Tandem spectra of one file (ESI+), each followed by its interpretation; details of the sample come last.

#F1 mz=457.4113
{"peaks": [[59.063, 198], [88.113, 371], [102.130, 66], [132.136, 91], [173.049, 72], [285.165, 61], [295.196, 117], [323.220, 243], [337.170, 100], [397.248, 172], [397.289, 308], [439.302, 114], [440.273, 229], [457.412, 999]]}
Fragments with one fitting formula: 88.113 C5H14N+. Retention 2.9 min.

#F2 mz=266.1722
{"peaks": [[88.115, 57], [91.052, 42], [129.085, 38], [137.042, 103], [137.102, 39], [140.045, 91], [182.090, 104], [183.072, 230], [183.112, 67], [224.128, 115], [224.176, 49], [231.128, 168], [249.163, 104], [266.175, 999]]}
The ion is C13H25NNaO3+. Another ion of the same compound would help confirm this. Retention 3.0 min.

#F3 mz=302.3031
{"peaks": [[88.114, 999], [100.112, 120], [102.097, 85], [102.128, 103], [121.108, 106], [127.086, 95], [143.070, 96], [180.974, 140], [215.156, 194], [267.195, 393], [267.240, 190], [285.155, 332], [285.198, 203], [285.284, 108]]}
Best ion formula, uncertain: C18H40NO2+. A better scan would help confirm this. Retention 3.0 min.

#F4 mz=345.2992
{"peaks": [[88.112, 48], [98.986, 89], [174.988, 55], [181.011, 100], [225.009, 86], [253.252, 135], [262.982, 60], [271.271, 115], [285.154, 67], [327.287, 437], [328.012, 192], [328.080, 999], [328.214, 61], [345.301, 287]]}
The ion is C20H41O4+. A better scan would help confirm this. Retention 3.0 min.

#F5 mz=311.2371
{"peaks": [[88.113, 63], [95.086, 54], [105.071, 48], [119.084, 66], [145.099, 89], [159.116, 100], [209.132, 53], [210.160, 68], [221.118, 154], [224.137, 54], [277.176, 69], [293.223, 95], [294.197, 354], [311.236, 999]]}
The ion is C22H31O+. Retention 3.3 min.

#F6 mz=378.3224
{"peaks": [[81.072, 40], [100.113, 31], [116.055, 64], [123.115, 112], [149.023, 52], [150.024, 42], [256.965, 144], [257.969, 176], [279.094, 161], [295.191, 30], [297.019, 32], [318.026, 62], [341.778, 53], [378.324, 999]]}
Not annotated. Retention 3.8 min.

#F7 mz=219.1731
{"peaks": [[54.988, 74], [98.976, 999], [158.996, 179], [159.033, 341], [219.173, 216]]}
Best ion formula, uncertain: C15H23O+. The call may need more than this one scan. Some main peaks are unassigned, so the spectrum may be mixed. Retention 3.9 min.

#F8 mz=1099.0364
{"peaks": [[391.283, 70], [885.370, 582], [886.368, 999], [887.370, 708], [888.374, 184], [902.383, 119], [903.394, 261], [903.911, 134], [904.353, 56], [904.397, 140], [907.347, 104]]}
Best ion formula, uncertain: C71H136NO6+. Some main peaks are unassigned, so the spectrum may be mixed. Retention 4.0 min.

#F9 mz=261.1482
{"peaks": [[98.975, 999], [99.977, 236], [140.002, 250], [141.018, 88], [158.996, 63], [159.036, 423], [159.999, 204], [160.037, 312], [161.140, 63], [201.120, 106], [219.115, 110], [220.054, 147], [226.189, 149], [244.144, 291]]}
Fragments with one fitting formula: 161.140 C6H17N4O+. Retention 4.5 min.

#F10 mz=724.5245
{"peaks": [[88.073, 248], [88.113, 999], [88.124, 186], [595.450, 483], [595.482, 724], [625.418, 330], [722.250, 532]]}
Best ion formula, uncertain: C39H76NNaO7P+. Another ion of the same compound would help confirm this. Estimated probability 0.67. Retention 4.7 min.
Peak assignments: 88.113 C5H14N+; 595.482 C34H69NaO4P+; 625.418 C33H63NaO7P+ (loss of C6H13N)

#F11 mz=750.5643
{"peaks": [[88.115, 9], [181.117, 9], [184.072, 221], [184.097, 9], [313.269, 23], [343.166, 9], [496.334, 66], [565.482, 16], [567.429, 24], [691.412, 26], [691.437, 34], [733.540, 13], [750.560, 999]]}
Ion C40H81NO9P+, likely [M+H]+ of C40H80NO9P; structure open. A better scan would help confirm this. Estimated probability 0.72. Retention 5.1 min.
Peak assignments: 184.072 C5H15NO4P+; 184.097 C9H14NO3+; 343.166 C17H28O5P+; 565.482 C35H65O5+; 733.540 C40H78O9P+ (loss of NH3); 750.560 precursor

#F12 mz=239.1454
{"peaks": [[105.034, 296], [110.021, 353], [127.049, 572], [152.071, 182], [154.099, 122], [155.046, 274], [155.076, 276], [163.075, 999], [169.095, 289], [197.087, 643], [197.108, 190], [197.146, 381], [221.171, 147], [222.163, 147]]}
No confident match or formula. Retention 5.3 min.

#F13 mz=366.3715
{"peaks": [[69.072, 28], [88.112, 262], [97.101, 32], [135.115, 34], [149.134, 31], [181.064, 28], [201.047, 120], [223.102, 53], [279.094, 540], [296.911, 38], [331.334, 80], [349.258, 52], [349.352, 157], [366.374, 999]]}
Mass differences fit H2O + NH3 to 331.334. Fragments with one fitting formula: 97.101 C7H13+, 88.112 C5H14N+. Retention 5.4 min.

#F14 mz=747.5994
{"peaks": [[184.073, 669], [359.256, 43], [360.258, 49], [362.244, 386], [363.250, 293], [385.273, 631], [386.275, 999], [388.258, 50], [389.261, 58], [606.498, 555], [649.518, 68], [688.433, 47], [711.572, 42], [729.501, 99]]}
Best ion formula, uncertain: C41H84N2O7P+. Estimated probability 0.64. Retention 6.0 min.
Peak assignments: 184.073 C5H15NO4P+; 362.244 C18H37NO4P+; 388.258 C20H39NO4P+; 649.518 C36H74O7P+ (loss of C5H10N2)

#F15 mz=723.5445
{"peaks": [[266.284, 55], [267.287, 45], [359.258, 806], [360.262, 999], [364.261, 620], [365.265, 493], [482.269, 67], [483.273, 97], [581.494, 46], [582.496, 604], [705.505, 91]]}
Candidate ion formulas, none certain: C41H76N2O6P+ (score 0.12, explains 92%). Retention 6.3 min.

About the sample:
Species: Mus musculus
Health: control
Material: retina
Genotype: db/m
Enos background: +/+
Project: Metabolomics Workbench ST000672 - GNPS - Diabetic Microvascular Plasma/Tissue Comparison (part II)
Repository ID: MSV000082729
